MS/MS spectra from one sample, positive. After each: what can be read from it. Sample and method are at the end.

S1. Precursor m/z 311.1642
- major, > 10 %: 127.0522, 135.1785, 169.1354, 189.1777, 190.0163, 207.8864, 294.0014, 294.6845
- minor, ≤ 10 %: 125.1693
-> Ion formula C20H23O3+; adduct and structure open. This scan alone may not settle the call. Eluted at 13.1 min.

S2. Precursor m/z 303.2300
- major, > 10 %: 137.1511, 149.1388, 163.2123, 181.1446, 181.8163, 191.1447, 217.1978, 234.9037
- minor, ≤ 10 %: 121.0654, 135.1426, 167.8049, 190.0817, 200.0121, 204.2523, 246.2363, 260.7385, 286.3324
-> Unassigned. Eluted at 14.1 min.

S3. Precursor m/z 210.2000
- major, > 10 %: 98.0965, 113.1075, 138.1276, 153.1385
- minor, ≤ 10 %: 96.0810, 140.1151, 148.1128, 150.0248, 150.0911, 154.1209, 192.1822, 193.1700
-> Unassigned. Eluted at 14.4 min.

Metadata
Sample origin: Homo sapiens
Acquired on: LTQ Orbitrap Velos
Study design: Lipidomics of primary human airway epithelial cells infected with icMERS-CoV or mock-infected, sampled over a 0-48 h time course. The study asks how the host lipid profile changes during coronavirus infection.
Treatment: mock infection
Method: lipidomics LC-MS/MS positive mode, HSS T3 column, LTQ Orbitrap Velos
Material: primary human airway epithelial cells
Time: 12 h
Study: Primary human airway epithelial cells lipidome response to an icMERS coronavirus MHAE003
